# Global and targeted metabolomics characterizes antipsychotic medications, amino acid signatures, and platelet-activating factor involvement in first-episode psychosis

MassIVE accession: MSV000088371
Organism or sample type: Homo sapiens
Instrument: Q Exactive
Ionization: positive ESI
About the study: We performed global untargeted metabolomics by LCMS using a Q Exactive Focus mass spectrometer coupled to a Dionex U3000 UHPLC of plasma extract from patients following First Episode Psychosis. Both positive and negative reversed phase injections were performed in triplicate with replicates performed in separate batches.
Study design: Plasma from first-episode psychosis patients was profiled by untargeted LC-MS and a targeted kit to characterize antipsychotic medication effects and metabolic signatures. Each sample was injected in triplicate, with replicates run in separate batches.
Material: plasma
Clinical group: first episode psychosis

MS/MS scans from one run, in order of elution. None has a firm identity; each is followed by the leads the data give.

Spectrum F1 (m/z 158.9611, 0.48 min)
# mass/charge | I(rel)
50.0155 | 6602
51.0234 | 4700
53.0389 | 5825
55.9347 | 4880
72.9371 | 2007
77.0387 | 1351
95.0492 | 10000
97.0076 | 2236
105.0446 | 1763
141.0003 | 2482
Probably not a sample metabolite as such: iron adduct ion, FeC3H5NO3+. A better scan would help confirm this.

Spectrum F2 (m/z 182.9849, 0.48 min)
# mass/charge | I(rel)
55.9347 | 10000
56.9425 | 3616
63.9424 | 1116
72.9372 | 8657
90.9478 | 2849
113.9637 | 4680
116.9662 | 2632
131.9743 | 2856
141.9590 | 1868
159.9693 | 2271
Reads as inorganic or metal-containing ion.

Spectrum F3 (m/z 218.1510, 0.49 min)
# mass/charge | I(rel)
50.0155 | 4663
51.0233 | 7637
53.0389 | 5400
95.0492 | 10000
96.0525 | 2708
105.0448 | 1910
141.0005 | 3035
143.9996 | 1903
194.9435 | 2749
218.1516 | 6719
Likely formula C12H21NO ([M+Na]+, ion C12H21NNaO+). Another ion of the same compound would help confirm this.
Peak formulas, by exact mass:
- m/z 218.1516 C12H21NNaO+ (precursor)
- m/z 95.0492 C6H7O+
- m/z 53.0389 C4H5+
- m/z 51.0233 C4H3+
- m/z 50.0155 C4H2+•

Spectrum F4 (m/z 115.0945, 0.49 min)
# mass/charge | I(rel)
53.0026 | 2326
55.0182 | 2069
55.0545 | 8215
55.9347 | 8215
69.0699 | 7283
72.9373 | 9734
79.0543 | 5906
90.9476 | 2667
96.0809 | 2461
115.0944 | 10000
Composition C6H12NO+; not identified further. The selected precursor is its M+1 isotope peak.

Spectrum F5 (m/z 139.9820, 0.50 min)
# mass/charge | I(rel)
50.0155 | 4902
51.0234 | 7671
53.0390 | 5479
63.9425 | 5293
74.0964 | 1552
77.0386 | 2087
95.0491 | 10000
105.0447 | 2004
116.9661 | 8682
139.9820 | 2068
Formula: undetermined. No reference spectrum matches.

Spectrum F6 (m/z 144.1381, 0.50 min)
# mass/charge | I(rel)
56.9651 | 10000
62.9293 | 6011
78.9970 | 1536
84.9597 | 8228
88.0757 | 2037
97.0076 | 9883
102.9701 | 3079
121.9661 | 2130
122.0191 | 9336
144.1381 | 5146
Composition C8H18NO+; not identified further. A better scan would help confirm this. Some main peaks are unassigned, so the spectrum may be mixed.

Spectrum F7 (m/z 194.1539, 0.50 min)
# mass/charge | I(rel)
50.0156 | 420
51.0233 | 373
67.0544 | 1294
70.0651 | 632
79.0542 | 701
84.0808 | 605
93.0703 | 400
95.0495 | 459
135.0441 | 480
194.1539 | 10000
Tentative composition C12H20NO+.
Peak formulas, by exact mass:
- m/z 194.1539 C12H20NO+ (precursor)
- m/z 95.0495 C6H7O+ (C6H13N lost)
- m/z 93.0703 C7H9+
- m/z 84.0808 C5H10N+
- m/z 79.0542 C6H7+
- m/z 70.0651 C4H8N+
- m/z 67.0544 C5H7+
- m/z 51.0233 C4H3+
- m/z 50.0156 C4H2+•
Chance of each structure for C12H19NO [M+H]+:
- 1-(1-azaspiro[5.5]undec-10-en-1-yl)ethanone, CC(=O)N1CCCCC12C=CCCC2 (0.07)
- 3-methyl-7-pyrrolidin-1-ylhept-5-yn-2-one, CC(=O)C(C)CC#CCN1CCCC1 (0.04)
- something else (0.89)

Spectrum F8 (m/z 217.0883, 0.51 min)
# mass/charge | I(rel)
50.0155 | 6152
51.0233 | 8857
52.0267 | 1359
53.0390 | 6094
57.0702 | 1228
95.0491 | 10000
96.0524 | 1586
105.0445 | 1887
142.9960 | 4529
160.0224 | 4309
Fragments with one fitting formula: 95.0491 C6H7O+, 57.0702 C4H9+, 53.0390 C4H5+, 51.0233 C4H3+. Tentative formulas, best first: C10H17O3S+, score 0.21. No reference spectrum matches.

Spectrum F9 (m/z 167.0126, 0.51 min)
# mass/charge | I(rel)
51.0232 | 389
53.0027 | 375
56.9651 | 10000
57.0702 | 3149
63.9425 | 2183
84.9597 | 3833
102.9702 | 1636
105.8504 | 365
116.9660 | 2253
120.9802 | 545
Reads as inorganic or metal-containing ion.

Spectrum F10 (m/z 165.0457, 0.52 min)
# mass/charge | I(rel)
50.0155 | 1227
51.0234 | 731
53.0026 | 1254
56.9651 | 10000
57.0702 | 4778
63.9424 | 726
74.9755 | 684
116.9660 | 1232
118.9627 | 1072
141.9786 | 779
Fragments with one fitting formula: 51.0234 C4H3+. Formula: undetermined. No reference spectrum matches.

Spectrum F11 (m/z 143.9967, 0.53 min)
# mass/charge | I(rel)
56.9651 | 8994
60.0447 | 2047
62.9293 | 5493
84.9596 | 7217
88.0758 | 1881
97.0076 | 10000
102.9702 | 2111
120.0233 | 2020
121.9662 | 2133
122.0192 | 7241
Reads as inorganic or metal-containing ion. A better scan would help confirm this.

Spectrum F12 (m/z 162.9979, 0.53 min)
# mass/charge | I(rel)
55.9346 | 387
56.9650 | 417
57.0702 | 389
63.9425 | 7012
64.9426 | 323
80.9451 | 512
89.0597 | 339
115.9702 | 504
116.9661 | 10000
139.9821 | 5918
Reads as inorganic or metal-containing ion.

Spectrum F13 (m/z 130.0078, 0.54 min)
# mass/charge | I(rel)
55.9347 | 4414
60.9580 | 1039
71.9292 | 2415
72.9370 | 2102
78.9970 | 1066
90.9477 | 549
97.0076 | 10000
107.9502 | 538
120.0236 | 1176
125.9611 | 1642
Reads as inorganic or metal-containing ion.

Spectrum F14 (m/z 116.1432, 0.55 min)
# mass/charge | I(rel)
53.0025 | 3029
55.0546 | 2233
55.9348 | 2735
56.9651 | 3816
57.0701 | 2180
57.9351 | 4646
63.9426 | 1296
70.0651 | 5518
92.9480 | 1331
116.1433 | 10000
Mass differences fit C3H9N to 57.0701. Fragments with one fitting formula: 57.0701 C4H9+. Formula: undetermined. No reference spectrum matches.

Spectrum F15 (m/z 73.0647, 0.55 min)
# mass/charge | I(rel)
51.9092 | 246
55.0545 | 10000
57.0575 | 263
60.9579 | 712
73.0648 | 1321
Likely formula C4H8O ([M+H]+, ion C4H9O+).
Peak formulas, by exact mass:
- m/z 73.0648 C4H9O+ (precursor)
- m/z 55.0545 C4H7+ (H2O lost)
Chance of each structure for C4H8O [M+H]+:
- Tetrahydrofuran, C1CCOC1 (0.34)
- Butanone, CCC(C)=O (0.08)
- 2-methylpropanal, CC(C)C=O (0.06)
- Cyclobutanol, OC1CCC1 (0.03)
- something else (0.49)

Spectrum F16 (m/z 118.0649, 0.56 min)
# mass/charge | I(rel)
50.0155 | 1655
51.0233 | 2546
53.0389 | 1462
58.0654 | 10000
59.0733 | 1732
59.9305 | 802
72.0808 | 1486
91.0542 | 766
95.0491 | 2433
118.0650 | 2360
Composition C8H8N+; not identified further.

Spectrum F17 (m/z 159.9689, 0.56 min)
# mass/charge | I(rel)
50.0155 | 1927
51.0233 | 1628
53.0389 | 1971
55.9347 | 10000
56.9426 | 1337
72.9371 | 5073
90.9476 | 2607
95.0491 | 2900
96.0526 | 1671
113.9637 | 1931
Probably not a sample metabolite as such: iron adduct ion, FeC3H6NO3+.

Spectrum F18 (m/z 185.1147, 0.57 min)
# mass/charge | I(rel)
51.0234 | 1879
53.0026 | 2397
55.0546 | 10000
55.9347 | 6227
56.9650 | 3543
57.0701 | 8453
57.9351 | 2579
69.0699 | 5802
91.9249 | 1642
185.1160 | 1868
Fragments with one fitting formula: 57.0701 C4H9+. Formula: undetermined. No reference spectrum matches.

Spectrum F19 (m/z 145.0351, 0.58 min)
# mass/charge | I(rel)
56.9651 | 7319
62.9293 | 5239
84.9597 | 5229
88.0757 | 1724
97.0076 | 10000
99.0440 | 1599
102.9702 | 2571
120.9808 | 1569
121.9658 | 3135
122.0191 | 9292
Fragments with one fitting formula: 99.0440 C5H7O2+. Formula: undetermined. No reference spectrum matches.

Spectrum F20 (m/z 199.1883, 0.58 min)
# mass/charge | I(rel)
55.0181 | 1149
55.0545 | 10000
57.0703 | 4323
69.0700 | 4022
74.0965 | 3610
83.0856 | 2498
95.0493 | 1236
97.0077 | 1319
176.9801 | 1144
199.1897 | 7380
Fragments with one fitting formula: 74.0965 C4H12N+. Formula: undetermined. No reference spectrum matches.

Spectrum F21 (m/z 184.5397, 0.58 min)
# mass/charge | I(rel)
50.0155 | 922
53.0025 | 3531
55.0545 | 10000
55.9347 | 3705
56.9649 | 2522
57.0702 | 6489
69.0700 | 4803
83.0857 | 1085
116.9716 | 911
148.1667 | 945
Formula: undetermined. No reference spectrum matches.

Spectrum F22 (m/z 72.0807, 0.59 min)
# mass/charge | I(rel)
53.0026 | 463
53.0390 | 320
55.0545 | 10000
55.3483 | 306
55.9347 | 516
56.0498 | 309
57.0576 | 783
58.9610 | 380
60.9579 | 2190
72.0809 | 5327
Composition C4H10N+; not identified further.
Peak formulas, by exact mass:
- m/z 72.0809 C4H10N+ (precursor)
- m/z 55.0545 C4H7+ (NH3 lost)

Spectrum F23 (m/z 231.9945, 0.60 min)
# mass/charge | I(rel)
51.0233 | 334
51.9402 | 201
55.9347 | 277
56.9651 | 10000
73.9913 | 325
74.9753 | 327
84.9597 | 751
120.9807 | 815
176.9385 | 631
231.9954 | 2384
Reads as inorganic or metal-containing ion.

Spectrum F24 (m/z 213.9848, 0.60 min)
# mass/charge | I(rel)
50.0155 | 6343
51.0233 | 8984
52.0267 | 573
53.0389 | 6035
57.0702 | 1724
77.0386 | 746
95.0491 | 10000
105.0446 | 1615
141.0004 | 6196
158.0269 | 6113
Formula: undetermined. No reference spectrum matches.

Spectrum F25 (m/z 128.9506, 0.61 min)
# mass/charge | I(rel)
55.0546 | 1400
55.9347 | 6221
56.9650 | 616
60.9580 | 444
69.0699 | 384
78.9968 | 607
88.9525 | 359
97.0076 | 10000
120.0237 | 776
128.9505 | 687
Probably not a sample metabolite as such: iron adduct ion, FeC2H3NO2+.

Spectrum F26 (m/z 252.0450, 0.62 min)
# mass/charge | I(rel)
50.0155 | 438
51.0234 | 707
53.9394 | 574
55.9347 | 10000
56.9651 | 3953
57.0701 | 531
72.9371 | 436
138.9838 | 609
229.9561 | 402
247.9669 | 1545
Reads as inorganic or metal-containing ion.

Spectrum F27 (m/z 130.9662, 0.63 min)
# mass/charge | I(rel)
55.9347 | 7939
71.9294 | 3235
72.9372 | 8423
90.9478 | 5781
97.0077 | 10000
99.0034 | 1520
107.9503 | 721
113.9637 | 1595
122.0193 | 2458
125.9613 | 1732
Reads as inorganic or metal-containing ion.

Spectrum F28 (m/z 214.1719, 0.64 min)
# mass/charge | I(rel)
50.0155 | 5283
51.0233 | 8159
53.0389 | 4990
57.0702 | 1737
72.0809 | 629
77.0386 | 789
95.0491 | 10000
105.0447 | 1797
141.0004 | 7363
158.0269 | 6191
Formula: undetermined. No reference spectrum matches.

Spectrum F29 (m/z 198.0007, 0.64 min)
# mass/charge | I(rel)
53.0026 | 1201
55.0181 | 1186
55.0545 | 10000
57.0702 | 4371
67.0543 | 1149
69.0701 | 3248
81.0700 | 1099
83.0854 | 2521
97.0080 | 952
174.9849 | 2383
Formula: undetermined. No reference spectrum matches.

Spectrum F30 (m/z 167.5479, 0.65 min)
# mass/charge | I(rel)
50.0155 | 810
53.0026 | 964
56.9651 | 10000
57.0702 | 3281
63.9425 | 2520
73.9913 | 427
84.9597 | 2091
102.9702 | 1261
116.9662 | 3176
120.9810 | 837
Reads as inorganic or metal-containing ion.

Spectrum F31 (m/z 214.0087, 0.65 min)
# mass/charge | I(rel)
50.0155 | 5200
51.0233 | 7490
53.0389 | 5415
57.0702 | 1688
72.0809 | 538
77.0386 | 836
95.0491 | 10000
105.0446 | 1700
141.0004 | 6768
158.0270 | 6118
Tentative formulas, best first: C9H9ClNOS+, score 0.27. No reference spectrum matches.

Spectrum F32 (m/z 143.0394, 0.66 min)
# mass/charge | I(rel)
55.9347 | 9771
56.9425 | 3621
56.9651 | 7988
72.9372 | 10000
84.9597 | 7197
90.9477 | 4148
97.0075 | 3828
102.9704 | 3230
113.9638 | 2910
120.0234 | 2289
Formula: undetermined. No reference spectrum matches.

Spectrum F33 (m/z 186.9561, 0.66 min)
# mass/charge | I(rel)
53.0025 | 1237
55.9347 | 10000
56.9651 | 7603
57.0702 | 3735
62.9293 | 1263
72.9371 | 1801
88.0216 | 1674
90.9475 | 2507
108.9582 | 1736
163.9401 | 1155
Reads as inorganic or metal-containing ion.

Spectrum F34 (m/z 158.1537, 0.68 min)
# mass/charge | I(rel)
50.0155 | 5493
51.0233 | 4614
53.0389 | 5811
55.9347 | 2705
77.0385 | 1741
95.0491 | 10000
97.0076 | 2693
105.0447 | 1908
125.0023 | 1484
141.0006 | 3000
Tentative composition C9H20NO+. This spectrum alone may not be enough to confirm it. Some main peaks are unassigned, so the spectrum may be mixed.
